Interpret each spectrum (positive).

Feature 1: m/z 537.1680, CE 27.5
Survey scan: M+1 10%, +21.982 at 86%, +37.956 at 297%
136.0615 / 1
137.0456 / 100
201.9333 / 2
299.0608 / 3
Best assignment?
[2M+H]+ of C10H12N4O5, probably Inosine, O=c1nc[nH]c2c1ncn2C1OC(CO)C(O)C1O. Another ion of the same compound would help confirm this. Retention 2.1 min.
Peaks: 137.0456 C5H5N4O+ (*n1cnc2c(=O)nc[nH]c21)

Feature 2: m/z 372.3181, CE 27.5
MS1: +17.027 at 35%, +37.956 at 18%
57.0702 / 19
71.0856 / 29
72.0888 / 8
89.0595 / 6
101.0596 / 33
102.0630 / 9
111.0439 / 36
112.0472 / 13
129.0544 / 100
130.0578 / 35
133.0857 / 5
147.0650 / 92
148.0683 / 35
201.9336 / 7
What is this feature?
[M+H]+ of C22H42O4, probably Di(2-ethylhexyl) adipate, CCCCC(CC)COC(=O)CCCCC(=O)OCC(CC)CCCC. Class: Fatty Acyls. What was isolated is the M+1 isotope of that ion. Retention 2.1 min.

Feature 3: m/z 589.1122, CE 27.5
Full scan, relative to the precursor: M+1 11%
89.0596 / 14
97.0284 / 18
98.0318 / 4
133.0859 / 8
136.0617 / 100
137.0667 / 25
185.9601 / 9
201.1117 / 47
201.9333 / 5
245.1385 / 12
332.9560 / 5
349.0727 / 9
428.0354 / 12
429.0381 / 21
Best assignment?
[M+H]+ of C17H27N5O14P2; a weak lead is CCOC1OC(COP(=O)(O)OP(=O)(O)OCC2OC(n3cnc4c(N)ncnc43)C(O)C2O)C(O)C1O or something close to it. What was isolated is the M+1 isotope of that ion. Retention 2.2 min.

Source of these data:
Instrument: Thermo Q Exactive Orbitrap
Run type: pooled QC
Method: positive mode
Sample: genotype: CHCHD10 S55L Het; material: Heart; chromatography: Reversed phase; Imtakt Cadenza CD-C18 (150 x 2.1mm, 3um); treatment: Control Diet
Dataset: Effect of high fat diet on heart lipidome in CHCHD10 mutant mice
